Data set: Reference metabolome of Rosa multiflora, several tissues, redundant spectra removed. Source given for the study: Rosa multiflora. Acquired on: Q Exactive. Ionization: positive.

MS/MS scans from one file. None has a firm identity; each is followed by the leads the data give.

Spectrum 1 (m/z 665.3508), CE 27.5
{665.3511,100 = precursor; 453.2099,13 = C21H34NaO9+; 81.0707,6 = C6H9+; 67.0551,5 = C5H7+; 93.0705,5 = C7H9+; 149.1327,4 = C11H17+; 79.0550,4 = C6H7+; 85.0290,3 = C4H5O2+; 61.0293,3 = C2H5O2+; 107.0860,3 = C8H11+; 73.0293,3 = C3H5O2+; 97.0289,3 = C5H5O2+; 69.0708,2 = C5H9+; 121.1016,2 = C9H13+; 69.0344,2 = C4H5O+; 95.0861,2 = C7H11+; 91.0549,2 = C7H7+; 91.0397,2 = C3H7O3+; 101.0238,2 = C4H5O3+; 57.0344,2 = C3H5O+; 81.0343,2 = C5H5O+; 243.0844,2 = C9H16NaO6+; 83.0863,1 = C6H11+; 235.1312,1 = C12H20NaO3+; 97.0653,1 = C6H9O+; 105.0705,1 = C8H9+; 159.1174,1 = C12H15+; 127.0395,1 = C6H7O3+; 291.1586,1 = C17H23O4+; 55.0551,1 = C4H7+; 99.0448,1 = C5H7O2+; 109.0290,1 = C6H5O2+; 133.1021,1 = C10H13+; 55.0188,1 = C3H3O+; 95.0497,1 = C6H7O+; 131.0854,1 = C10H11+}
Identity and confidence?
Likely formula C33H54O12 ([M+Na]+, ion C33H54NaO12+). Confidence 0.78.

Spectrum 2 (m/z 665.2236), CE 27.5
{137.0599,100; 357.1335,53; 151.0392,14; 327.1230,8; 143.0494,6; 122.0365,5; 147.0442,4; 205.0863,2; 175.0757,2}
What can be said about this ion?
Formula candidates: C35H37O13+, score 0.80. Top candidate: [M+H]+ of C35H36O13. If C35H37O13+: assigned ions: 357.1335 C20H21O6+, 327.1230 C19H19O5+, 151.0392 C8H7O3+, 147.0442 C9H7O2+, 143.0494 C10H7O+, 137.0599 C8H9O2+. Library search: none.

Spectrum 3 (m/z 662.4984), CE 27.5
{87.0446,100 = C4H7O2+; 79.0550,86 = C6H7+; 81.0706,82 = C6H9+; 107.0861,77 = C8H11+; 335.2591,75 = C21H35O3+; 93.0704,71 = C7H9+; 67.0551,70 = C5H7+; 609.4520,63 = C39H61O5+; 95.0861,57 = C7H11+; 227.1280,55 = C12H19O4+; 55.0551,49 = C4H7+; 349.2376,49 = C21H33O4+; 275.2005,45 = C18H27O2+; 105.0704,44 = C8H9+; 91.0548,42 = C7H7+; 125.0963,39 = C8H13O+; 97.1017,38 = C7H13+; 69.0707,38 = C5H9+; 119.0860,31 = C9H11+; 109.1015,30 = C8H13+; 145.1013,27 = C11H13+; 83.0862,24 = C6H11+; 121.1016,24 = C9H13+; 57.0707,24 = C4H9+; 505.3530,22 = C30H49O6+; 135.1169,22 = C10H15+; 261.2209,22 = C18H29O+; 131.0856,19 = C10H11+; 57.0343,18 = C3H5O+; 189.1124,17 = C9H17O4+; 133.1015,17 = C10H13+; 147.1167,17 = C11H15+; 159.1171,16 = C12H15+; 257.1898,13 = C18H25O+; 53.0393,12 = C4H5+; 121.0650,10 = C8H9O+}
Which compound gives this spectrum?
Ion formula probably C39H68NO7+. Confidence 0.59.
